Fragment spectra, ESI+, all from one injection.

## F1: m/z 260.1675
118.0669(3) <C8H8N+>, 129.0597(3), 145.0426(3), 146.0609(17) <C9H8NO+>, 147.0670(17), 159.0758(2), 172.0639(3), 175.0643(59), 176.0693(5), 186.0527(9), 188.0735(15), 189.0858(4), 190.0896(4), 216.1147(2), 240.1345(4), 242.1536(4) <C16H20NO+>, 258.1512(7), 260.1654(100) <precursor>
Best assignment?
C16H22NO2+; most likely C16H21NO2 as [M+H]+. No structure assigned. Observed at 441 s.
Structure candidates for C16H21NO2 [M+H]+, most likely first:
  2-heptyl-3-hydroxy-4(1H)-Quinolone, CCCCCCCc1nc2ccccc2c(O)c1O 38%
  none of these 62%

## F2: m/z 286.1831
93.0636(8), 118.0668(7) <C8H8N+>, 132.0306(8), 146.0617(6) <C9H8NO+>, 147.0683(21), 174.0593(6), 175.0611(32), 176.0663(7), 186.0566(59) <C11H8NO2+>, 187.0618(14), 188.0684(20) <C11H10NO2+>, 189.0711(7), 200.0711(11) <C12H10NO2+>, 201.0755(7), 207.0113(6), 240.2301(10), 284.1953(8), 286.1800(100) <precursor>
Which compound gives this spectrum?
C18H24NO2+; most likely C18H23NO2 as [M+H]+. No structure assigned. Class: Quinolines and derivatives. Observed at 509 s.
Structure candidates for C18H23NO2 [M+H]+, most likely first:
  1-hydroxy-2-(non-1-en-1-yl)quinolin-4-one, CCCCCCCC=Cc1cc(=O)c2ccccc2n1O 39%
  1-hydroxy-2-[(E)-non-2-enyl]quinolin-4-one, CCCCCCC=CCc1cc(=O)c2ccccc2n1O 3%
  none of these 58%

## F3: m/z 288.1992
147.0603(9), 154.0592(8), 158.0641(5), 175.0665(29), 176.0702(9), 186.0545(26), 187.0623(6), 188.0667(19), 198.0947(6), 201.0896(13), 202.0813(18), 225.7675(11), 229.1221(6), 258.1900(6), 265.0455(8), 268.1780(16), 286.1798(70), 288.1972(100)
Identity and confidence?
Reads as calcium adduct ion (CaC17H30N+). Observed at 513 s.

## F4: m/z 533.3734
55.0591(6), 107.0882(11), 111.1138(6), 125.1003(6), 135.1179(31) <C10H15+>, 137.1316(8) <C10H17+>, 139.1467(8) <C10H19+>, 145.1110(8), 153.1266(100) <C10H17O+>, 154.1287(9), 155.0017(6), 163.1471(51) <C12H19+>, 171.1367(31) <C10H19O2+>, 181.1584(86) <C12H21O+>, 182.1614(8), 199.1687(30) <C12H23O2+>, 200.1749(8), 531.3955(10)
Best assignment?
Tentatively CCCCCCCCCC(CC(=O)OC(CCCCCCC)CC(=O)O)OC1OC(C)C(O)C(O)C1O or a related isomer (C28H52O9, [M+H]+). Class: Fatty Acyls. Observed at 345 s.
Structure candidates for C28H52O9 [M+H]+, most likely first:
  CCCCCCCCCC(CC(=O)OC(CCCCCCC)CC(=O)O)OC1OC(C)C(O)C(O)C1O 26%
  CCCCCCCCCC(CC(=O)O)OC(=O)CC(CCCCCCC)OC1OC(C)C(O)C(O)C1O 18%
  none of these 56%

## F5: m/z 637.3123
83.0500(4) <C5H7O+>, 147.1180(26) <C11H15+>, 211.1303(5) <C12H19O3+>, 239.0500(20), 295.1037(5), 307.0137(4), 337.0222(66), 338.0257(5), 339.0213(6), 388.9827(5), 393.0874(37) <C15H23O8P2+>, 394.0768(11), 470.1151(4), 525.1783(50) <C25H35O8P2+>, 526.1824(12), 581.2384(100) <C29H43O8P2+>, 582.2419(27), 637.3046(13) <precursor>
What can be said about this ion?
Tentative composition C33H51O8P2+. Observed at 376 s.
Structure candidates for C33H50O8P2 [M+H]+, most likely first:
  CC(C)(C)c1ccc(OP2(=O)OCC3(CO2)COP(=O)(Oc2ccc(C(C)(C)C)cc2C(C)(C)C)OC3)c(C(C)(C)C)c1 47%
  none of these 53%

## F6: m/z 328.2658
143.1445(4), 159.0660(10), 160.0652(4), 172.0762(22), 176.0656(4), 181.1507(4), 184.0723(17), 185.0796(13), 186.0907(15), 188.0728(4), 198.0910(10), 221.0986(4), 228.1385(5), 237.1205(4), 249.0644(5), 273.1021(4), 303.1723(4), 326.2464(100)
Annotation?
Ion formula C22H34NO+; adduct and structure open. Observed at 342 s.

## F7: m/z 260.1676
130.0676(5), 133.0502(4), 146.0572(25), 147.0680(19), 159.0672(5), 174.0589(10), 175.0635(54), 176.0714(5) <C10H10NO2+>, 177.0652(5), 186.0563(8), 188.0709(22) <C11H10NO2+>, 190.0857(6) <C11H12NO2+>, 202.0885(9) <C12H12NO2+>, 258.1559(8), 260.1642(100) <precursor>
Which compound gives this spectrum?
C16H22NO2+; most likely C16H21NO2 as [M+H]+. No structure assigned. Observed at 409 s.
Structure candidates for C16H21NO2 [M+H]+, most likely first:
  2-heptyl-3-hydroxy-4(1H)-Quinolone, CCCCCCCc1nc2ccccc2c(O)c1O 38%
  none of these 62%

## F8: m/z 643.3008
117.0918(3) <C6H13O2+>, 133.1013(3) <C10H13+>, 171.0027(3), 204.1499(4), 235.0442(5), 260.1695(3), 283.2569(3), 327.2710(4) <C23H35O+>, 336.1745(3), 345.1621(2), 375.1534(3), 492.0792(2), 512.1877(3), 566.2664(2), 567.2430(4), 624.3638(3), 639.4240(3), 643.2917(100) <precursor>
Best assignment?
Tentative composition C33H50NaO7P2+. Another ion of the same compound would help confirm this. Observed at 420 s.

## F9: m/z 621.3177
159.0849(18), 213.1627(23) <C16H21+>, 215.1441(24) <C15H19O+>, 223.0519(100), 224.0601(14), 241.0587(15), 271.2058(37) <C19H27O+>, 279.1129(72), 280.1155(14), 281.1335(16) <C22H17+>, 295.1467(15), 297.1214(12) <C15H22O4P+>, 335.1766(24), 336.1749(15), 397.0462(14), 453.1169(38), 509.1841(47) <C25H35O7P2+>, 565.2394(15)
Identity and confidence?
C33H51O7P2+; most likely C33H50O7P2 as [M+H]+. No structure assigned. This scan alone may not settle the call. Observed at 420 s.
Structure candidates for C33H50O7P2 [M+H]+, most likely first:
  CC(C)(C)c1ccc(OP2OCC3(CO2)COP(=O)(Oc2ccc(C(C)(C)C)cc2C(C)(C)C)OC3)c(C(C)(C)C)c1 11%
  none of these 89%

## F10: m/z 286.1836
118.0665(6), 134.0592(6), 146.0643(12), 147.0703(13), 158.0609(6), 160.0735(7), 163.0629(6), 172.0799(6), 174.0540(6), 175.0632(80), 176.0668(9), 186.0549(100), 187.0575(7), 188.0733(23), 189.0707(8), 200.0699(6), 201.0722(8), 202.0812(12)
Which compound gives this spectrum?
Reads as calcium adduct ion (CaC15H29NNa+). Observed at 428 s.

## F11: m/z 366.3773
172.1637(8), 173.1603(8), 186.1780(6), 228.2160(7), 284.2963(100) <C18H38NO+>, 285.3023(29), 366.3747(35) <precursor>
Best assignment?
Tentative composition C24H48NO+. This scan alone may not settle the call. Observed at 439 s.
Structure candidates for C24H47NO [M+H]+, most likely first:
  N-cyclohexyloctadecanamide, CCCCCCCCCCCCCCCCCC(=O)NC1CCCCC1 41%
  none of these 59%

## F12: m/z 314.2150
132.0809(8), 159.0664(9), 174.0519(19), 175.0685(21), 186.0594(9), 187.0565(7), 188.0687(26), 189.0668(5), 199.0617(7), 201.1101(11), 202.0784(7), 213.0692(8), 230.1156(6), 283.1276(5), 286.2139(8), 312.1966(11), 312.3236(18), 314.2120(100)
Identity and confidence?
Tentative composition C20H28NO2+. This scan alone may not settle the call. Observed at 435 s.

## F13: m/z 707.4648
81.0699(8) <C6H9+>, 97.1012(9) <C7H13+>, 111.0787(16) <C7H11O+>, 153.0532(17) <C8H9O3+>, 163.1476(50) <C12H19+>, 164.1475(15), 181.1577(100) <C12H21O+>, 199.1689(89) <C12H23O2+>, 200.1726(19), 209.1882(13) <C14H25O+>, 217.1818(14) <C12H25O3+>, 226.8127(10), 227.2014(12) <C14H27O2+>, 231.0850(8) <C10H15O6+>, 239.0846(19) <C19H11+>, 258.1083(9), 275.1143(11) <C12H19O7+>, 293.1221(11) <C12H21O8+>
Which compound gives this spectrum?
Tentative composition C36H67O13+. This scan alone may not settle the call. Observed at 355 s.
Structure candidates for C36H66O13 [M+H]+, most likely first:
  CCCCCCCCCC(CC(=O)O)OC(=O)CC(CCCCCCCCC)OC1OC(C)C(O)C(O)C1OC1OC(C)C(O)C(O)C1O 13%
  none of these 87%

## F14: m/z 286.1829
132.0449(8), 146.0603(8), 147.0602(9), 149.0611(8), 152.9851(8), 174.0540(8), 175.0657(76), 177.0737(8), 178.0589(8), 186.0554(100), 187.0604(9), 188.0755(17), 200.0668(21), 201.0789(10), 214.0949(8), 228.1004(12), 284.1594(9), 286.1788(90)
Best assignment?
Tentative composition C18H24NO2+. This scan alone may not settle the call. Observed at 369 s.

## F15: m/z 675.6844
83.0847(12) <C6H11+>, 100.0762(9) <C5H10NO+>, 121.0973(9) <C4H13N2O2+>, 123.1193(9), 149.1308(7) <C11H17+>, 151.1457(6), 170.1546(14) <C10H20NO+>, 184.1631(5), 209.1895(5) <C14H25O+>, 233.2304(5), 254.2433(9), 268.2627(5) <C17H34NO+>, 279.2700(6) <C19H35O+>, 303.3090(12), 321.3172(33) <C22H41O+>, 322.3167(9), 338.3424(100) <C22H44NO+>, 339.3440(22)
Identity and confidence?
Tentative composition C44H87N2O2+. This scan alone may not settle the call. Observed at 425 s.

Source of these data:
Species: Pseudomonas aeruginosa
Instrument: microTOF LC
Preparation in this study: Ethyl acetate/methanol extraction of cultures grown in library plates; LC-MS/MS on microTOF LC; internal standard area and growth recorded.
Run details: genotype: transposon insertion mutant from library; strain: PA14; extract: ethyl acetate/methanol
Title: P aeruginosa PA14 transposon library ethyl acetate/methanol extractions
Keywords: proteomics
